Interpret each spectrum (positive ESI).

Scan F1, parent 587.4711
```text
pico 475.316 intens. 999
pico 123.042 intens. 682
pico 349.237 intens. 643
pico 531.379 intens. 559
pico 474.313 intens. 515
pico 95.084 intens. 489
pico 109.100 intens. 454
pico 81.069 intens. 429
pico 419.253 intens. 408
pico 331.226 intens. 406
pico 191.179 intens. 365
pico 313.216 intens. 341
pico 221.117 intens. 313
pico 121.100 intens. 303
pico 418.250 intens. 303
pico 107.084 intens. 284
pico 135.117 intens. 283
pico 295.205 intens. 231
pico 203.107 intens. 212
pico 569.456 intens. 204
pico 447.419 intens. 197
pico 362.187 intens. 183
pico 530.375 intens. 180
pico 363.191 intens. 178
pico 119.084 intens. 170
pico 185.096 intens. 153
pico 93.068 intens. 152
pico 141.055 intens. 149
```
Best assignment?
By mass alone: 141.055 C7H9O3+, 135.117 C10H15+. Retention 10.7 min.

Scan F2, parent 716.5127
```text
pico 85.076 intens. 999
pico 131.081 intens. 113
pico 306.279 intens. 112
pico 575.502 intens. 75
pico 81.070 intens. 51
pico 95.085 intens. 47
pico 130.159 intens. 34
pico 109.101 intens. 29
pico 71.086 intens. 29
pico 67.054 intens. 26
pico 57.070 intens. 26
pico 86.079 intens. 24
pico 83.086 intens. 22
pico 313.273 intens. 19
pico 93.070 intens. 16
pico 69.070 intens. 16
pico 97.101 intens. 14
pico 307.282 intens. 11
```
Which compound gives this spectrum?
By mass alone: 131.081 C5H11N2O2+, 85.076 C4H9N2+, 81.070 C6H9+. Retention 10.6 min.

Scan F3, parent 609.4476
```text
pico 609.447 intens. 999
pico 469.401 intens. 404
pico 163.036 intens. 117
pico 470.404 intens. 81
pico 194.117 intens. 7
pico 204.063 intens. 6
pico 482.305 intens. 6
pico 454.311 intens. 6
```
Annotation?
Tentative composition C37H62NaO5+. This ion alone may not settle the call. Estimated probability 0.84. Retention 10.7 min.
Fragment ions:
  163.036 C7H8NaO3+
  469.401 C30H54NaO2+
  609.447 C37H62NaO5+ precursor

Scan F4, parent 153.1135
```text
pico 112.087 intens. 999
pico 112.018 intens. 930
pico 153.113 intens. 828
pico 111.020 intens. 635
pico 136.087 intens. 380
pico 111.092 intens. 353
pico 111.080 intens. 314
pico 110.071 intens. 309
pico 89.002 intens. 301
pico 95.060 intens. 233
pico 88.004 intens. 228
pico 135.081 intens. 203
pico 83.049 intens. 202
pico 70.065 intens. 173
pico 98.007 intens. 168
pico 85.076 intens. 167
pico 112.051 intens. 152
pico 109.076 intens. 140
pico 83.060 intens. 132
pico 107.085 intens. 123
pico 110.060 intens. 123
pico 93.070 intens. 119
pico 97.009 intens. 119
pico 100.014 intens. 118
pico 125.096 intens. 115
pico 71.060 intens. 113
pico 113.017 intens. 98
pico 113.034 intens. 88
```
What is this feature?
The ion is C7H13N4+. Retention 10.7 min.

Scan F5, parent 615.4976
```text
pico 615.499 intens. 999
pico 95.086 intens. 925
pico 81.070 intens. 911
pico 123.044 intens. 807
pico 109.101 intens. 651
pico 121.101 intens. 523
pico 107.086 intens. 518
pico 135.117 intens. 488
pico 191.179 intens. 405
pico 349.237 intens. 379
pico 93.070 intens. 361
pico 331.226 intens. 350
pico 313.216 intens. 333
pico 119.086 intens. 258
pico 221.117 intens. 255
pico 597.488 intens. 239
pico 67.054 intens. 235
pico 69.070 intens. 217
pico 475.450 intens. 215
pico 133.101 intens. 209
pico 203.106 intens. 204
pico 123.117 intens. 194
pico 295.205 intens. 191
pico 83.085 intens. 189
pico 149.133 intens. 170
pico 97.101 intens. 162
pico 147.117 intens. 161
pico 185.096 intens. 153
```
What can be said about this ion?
Likely formula C39H66O5 ([M+H]+, ion C39H67O5+). This scan alone may not settle the call. Estimated probability 0.75. Retention 10.6 min.
Fragment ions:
  67.054 C5H7+
  69.070 C5H9+
  81.070 C6H9+
  83.085 C6H11+
  93.070 C7H9+
  95.086 C7H11+
  97.101 C7H13+
  107.086 C8H11+
  109.101 C8H13+
  119.086 C9H11+
  123.044 C7H7O2+
  123.117 C9H15+
  133.101 C10H13+
  135.117 C10H15+
  147.117 C11H15+
  149.133 C11H17+
  185.096 C13H13O+
  191.179 C14H23+
  203.106 C13H15O2+
  221.117 C13H17O3+
  295.205 C21H27O+
  313.216 C21H29O2+
  331.226 C21H31O3+
  349.237 C21H33O4+
  475.450 C32H59O2+
  597.488 C39H65O4+
  615.499 C39H67O5+ precursor

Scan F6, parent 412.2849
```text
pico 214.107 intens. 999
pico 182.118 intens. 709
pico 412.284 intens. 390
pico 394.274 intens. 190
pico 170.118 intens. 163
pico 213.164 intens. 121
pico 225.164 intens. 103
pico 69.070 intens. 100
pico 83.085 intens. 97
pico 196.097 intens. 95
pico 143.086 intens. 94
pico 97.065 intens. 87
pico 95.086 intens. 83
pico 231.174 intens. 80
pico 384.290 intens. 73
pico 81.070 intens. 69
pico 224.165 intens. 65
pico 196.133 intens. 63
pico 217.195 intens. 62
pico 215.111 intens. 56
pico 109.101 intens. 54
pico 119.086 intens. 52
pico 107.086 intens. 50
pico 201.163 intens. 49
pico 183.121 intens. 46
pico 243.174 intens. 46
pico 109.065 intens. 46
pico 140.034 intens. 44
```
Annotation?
The ion is C26H38NO3+. Class: Prenol lipids. Estimated probability 0.99. Retention 10.6 min.
Fragment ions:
  69.070 C5H9+
  81.070 C6H9+
  83.085 C6H11+
  95.086 C7H11+
  97.065 C6H9O+
  107.086 C8H11+
  109.065 C7H9O+
  109.101 C8H13+
  119.086 C9H11+
  140.034 C6H6NO3+
  143.086 C11H11+
  170.118 C9H16NO2+
  182.118 C10H16NO2+
  196.097 C10H14NO3+
  196.133 C11H18NO2+
  201.163 C15H21+
  213.164 C16H21+
  217.195 C16H25+
  224.165 C13H22NO2+
  225.164 C17H21+
  231.174 C16H23O+
  243.174 C17H23O+
  384.290 C25H38NO2+
  394.274 C26H36NO2+
  412.284 C26H38NO3+ precursor

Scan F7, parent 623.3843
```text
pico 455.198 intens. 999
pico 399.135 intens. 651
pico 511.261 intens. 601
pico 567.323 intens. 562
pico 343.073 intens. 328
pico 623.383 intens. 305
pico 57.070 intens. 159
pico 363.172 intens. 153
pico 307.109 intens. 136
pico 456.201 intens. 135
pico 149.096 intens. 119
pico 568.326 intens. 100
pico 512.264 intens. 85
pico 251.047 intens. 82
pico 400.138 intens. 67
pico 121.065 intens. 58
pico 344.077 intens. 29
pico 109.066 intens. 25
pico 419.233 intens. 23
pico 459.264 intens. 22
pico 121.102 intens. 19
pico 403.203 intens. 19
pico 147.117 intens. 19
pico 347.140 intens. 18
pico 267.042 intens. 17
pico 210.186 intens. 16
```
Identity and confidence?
Losses from the precursor: C4H8 to 567.323. By mass alone: 149.096 C10H13O+, 121.065 C8H9O+, 57.070 C4H9+. Retention 10.7 min.

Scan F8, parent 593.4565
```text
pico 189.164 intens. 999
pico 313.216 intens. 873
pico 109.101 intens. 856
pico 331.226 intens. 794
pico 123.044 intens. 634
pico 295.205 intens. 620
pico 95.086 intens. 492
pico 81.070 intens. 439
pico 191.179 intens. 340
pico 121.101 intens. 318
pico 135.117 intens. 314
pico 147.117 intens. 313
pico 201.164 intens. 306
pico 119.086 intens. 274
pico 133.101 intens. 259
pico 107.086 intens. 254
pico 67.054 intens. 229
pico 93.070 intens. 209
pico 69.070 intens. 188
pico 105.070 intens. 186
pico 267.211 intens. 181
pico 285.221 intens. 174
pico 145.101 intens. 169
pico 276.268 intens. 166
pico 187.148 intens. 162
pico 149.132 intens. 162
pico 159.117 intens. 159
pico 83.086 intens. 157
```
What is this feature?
Tentative composition C39H61O4+. Estimated probability 0.59. Retention 10.7 min.
Fragment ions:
  67.054 C5H7+
  69.070 C5H9+
  81.070 C6H9+
  83.086 C6H11+
  93.070 C7H9+
  95.086 C7H11+
  105.070 C8H9+
  107.086 C8H11+
  109.101 C8H13+
  119.086 C9H11+
  123.044 C7H7O2+
  133.101 C10H13+
  135.117 C10H15+
  145.101 C11H13+
  147.117 C11H15+
  149.132 C11H17+
  159.117 C12H15+
  187.148 C14H19+
  189.164 C14H21+
  191.179 C14H23+
  201.164 C15H21+
  267.211 C20H27+
  285.221 C20H29O+
  295.205 C21H27O+
  313.216 C21H29O2+
  331.226 C21H31O3+

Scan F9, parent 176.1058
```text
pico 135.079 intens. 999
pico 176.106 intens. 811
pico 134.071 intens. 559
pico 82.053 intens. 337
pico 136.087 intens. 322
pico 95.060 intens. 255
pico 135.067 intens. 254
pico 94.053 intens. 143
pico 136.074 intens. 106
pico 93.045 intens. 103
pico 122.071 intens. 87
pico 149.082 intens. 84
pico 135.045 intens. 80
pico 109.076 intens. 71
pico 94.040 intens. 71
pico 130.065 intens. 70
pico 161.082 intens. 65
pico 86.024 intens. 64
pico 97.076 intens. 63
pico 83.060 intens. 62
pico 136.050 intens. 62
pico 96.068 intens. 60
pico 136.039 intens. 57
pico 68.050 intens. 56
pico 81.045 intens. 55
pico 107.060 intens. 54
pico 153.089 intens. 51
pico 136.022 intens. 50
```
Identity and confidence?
By mass alone: 161.082 C8H9N4+, 149.082 C7H9N4+, 136.087 C7H10N3+, 135.067 C6H7N4+, 134.071 C7H8N3+, 130.065 C9H8N+, 122.071 C6H8N3+, 109.076 C6H9N2+, 107.060 C6H7N2+, 68.050 C4H6N+. Retention 10.7 min.

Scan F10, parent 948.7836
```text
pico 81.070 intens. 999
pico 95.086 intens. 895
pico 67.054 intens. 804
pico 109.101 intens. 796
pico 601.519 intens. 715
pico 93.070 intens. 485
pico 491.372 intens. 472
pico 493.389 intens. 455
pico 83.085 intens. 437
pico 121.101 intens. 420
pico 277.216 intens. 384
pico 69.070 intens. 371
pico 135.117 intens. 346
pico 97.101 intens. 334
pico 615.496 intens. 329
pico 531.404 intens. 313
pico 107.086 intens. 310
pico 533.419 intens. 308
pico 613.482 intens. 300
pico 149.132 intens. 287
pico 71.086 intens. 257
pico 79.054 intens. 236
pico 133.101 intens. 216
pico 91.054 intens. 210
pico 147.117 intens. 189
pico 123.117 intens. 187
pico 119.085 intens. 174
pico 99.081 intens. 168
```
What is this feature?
Tentative composition C57H106NO9+. This ion alone may not settle the call. Estimated probability 0.67. Retention 10.7 min.
Fragment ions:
  67.054 C5H7+
  69.070 C5H9+
  71.086 C5H11+
  79.054 C6H7+
  81.070 C6H9+
  83.085 C6H11+
  91.054 C7H7+
  93.070 C7H9+
  95.086 C7H11+
  97.101 C7H13+
  99.081 C6H11O+
  107.086 C8H11+
  109.101 C8H13+
  119.085 C9H11+
  123.117 C9H15+
  133.101 C10H13+
  135.117 C10H15+
  147.117 C11H15+
  149.132 C11H17+
  277.216 C18H29O2+
  491.372 C30H51O5+
  493.389 C30H53O5+
  531.404 C33H55O5+
  533.419 C33H57O5+
  601.519 C39H69O4+
  615.496 C39H67O5+

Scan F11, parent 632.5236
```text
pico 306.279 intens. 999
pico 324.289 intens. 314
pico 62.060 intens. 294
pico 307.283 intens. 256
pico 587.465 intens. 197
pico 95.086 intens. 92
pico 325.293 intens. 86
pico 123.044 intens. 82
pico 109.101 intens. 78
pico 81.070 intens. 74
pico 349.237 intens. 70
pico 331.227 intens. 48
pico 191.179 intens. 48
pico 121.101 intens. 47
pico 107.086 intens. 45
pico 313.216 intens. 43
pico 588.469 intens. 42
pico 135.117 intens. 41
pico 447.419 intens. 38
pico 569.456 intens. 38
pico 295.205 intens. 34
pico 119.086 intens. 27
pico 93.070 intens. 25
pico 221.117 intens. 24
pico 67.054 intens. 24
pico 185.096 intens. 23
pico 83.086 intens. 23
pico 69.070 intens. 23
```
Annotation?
Losses from the precursor: C2H7N to 587.465. By mass alone: 123.044 C7H7O2+, 109.101 C8H13+, 95.086 C7H11+, 81.070 C6H9+, 62.060 C2H8NO+. Ranked ion formulas (unconfirmed): C39H70NO5+, score 0.46. Retention 10.8 min.

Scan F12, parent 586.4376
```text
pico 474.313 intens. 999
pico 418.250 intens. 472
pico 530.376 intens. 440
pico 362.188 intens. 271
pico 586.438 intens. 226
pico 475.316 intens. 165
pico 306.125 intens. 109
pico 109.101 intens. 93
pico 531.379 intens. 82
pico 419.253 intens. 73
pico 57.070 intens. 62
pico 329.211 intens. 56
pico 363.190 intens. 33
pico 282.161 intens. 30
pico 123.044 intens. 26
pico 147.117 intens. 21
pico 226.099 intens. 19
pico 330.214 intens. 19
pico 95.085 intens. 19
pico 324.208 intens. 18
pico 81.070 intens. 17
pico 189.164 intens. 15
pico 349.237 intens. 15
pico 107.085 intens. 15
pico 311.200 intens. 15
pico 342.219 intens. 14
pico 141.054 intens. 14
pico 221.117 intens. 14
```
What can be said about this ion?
Likely formula C36H60NO3P ([M+H]+, ion C36H61NO3P+). Class: Benzene and substituted derivatives. Estimated probability 0.83. Retention 10.6 min.
Possible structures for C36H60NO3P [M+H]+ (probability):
  CCCCN(CCCC)P(=O)(Oc1ccc(C(C)(C)C)cc1C(C)(C)C)Oc1ccc(C(C)(C)C)cc1C(C)(C)C (in silico): 0.11
  CC(C)(C)c1cc(C(C)(C)C)c(OP(N)(=O)Oc2c(C(C)(C)C)cc(C(C)(C)C)cc2C(C)(C)C)c(C(C)(C)C)c1 (in silico): 0.03
  not listed: 0.86
Fragment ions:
  57.070 C4H9+
  109.101 C8H13+
  306.125 C16H21NO3P+
  362.188 C20H29NO3P+
  418.250 C24H37NO3P+
  474.313 C28H45NO3P+
  530.376 C32H53NO3P+
  586.438 C36H61NO3P+ precursor

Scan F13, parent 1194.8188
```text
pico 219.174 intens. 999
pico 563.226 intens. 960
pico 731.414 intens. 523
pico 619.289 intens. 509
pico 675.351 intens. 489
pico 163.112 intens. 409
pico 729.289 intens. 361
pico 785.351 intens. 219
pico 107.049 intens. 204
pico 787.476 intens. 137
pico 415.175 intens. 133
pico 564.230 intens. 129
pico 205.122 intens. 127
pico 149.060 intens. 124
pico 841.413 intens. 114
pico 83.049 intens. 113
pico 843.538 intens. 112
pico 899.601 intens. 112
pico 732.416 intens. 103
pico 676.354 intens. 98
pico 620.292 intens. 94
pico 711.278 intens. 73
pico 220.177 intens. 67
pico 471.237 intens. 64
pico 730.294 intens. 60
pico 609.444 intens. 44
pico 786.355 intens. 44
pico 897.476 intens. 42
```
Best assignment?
Likely Antioxidant 1010, CC(C)(C)c1cc(CCC(=O)OCC(COC(=O)CCc2cc(C(C)(C)C)c(O)c(C(C)(C)C)c2)(COC(=O)CCc2cc(C(C)(C)C)c(O)c(C(C)(C)C)c2)COC(=O)CCc2cc(C(C)(C)C)c(O)c(C(C)(C)C)c2)cc(C(C)(C)C)c1O (C73H108O12, [M+NH4]+). Estimated probability 0.84. Retention 10.6 min.
Possible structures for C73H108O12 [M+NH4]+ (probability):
  Antioxidant 1010, CC(C)(C)c1cc(CCC(=O)OCC(COC(=O)CCc2cc(C(C)(C)C)c(O)c(C(C)(C)C)c2)(COC(=O)CCc2cc(C(C)(C)C)c(O)c(C(C)(C)C)c2)COC(=O)CCc2cc(C(C)(C)C)c(O)c(C(C)(C)C)c2)cc(C(C)(C)C)c1O: 0.84
  not listed: 0.16
Fragment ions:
  83.049 C5H7O+
  107.049 C7H7O+ hydroxybenzyl
  149.060 C9H9O2+
  163.112 C11H15O+
  205.122 C13H17O2+
  219.174 C15H23O+ (piece *Cc1cc(C(C)(C)C)c(O)c(C(C)(C)C)c1)
  415.175 C23H27O7+
  471.237 C27H35O7+
  675.351 C40H51O9+
  729.289 C41H45O12+
  731.414 C44H59O9+
  785.351 C45H53O12+
  787.476 C48H67O9+
  843.538 C52H75O9+
  897.476 C53H69O12+
  899.601 C56H83O9+

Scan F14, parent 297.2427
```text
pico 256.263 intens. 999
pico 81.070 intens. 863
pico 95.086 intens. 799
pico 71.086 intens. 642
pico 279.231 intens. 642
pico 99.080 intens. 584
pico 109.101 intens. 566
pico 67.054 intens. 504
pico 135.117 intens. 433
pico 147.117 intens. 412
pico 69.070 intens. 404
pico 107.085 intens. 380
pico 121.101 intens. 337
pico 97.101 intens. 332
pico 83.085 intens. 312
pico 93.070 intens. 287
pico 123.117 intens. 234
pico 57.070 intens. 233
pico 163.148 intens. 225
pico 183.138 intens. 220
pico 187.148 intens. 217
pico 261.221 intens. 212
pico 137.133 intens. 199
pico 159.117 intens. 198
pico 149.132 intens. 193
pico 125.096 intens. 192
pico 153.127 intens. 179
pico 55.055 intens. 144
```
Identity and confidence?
The ion is C18H33O3+. Estimated probability 1.00. Retention 10.7 min.
Fragment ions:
  55.055 C4H7+
  57.070 C4H9+
  67.054 C5H7+
  69.070 C5H9+
  71.086 C5H11+
  81.070 C6H9+
  83.085 C6H11+
  93.070 C7H9+
  95.086 C7H11+
  97.101 C7H13+
  99.080 C6H11O+
  107.085 C8H11+
  109.101 C8H13+
  123.117 C9H15+
  125.096 C8H13O+
  135.117 C10H15+
  137.133 C10H17+
  147.117 C11H15+
  149.132 C11H17+
  153.127 C10H17O+
  159.117 C12H15+
  163.148 C12H19+
  183.138 C11H19O2+
  261.221 C18H29O+
  279.231 C18H31O2+

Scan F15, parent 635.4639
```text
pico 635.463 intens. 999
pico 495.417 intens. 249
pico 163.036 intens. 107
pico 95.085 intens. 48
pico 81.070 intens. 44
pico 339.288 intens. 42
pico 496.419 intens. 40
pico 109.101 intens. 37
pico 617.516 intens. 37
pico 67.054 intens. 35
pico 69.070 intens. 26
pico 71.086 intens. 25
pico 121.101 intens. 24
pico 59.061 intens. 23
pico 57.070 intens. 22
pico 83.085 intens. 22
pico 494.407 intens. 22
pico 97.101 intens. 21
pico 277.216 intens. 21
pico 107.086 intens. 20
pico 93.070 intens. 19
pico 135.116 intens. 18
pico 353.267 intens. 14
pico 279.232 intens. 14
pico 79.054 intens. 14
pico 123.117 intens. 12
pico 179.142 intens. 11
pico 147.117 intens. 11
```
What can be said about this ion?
By mass alone: 135.116 C10H15+, 109.101 C8H13+, 107.086 C8H11+, 97.101 C7H13+, 95.085 C7H11+, 93.070 C7H9+, 83.085 C6H11+, 81.070 C6H9+, 79.054 C6H7+, 71.086 C5H11+, 69.070 C5H9+, 67.054 C5H7+, 59.061 C2H7N2+, 57.070 C4H9+. Retention 10.7 min.

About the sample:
Sample origin: Alternaria
Instrument: Q Exactive
Extract: ethyl acetate
Method: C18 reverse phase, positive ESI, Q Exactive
Material: fungal culture extract
Time: 3 weeks
Project: Chemical and Genetic Fungal Diversity
Accession: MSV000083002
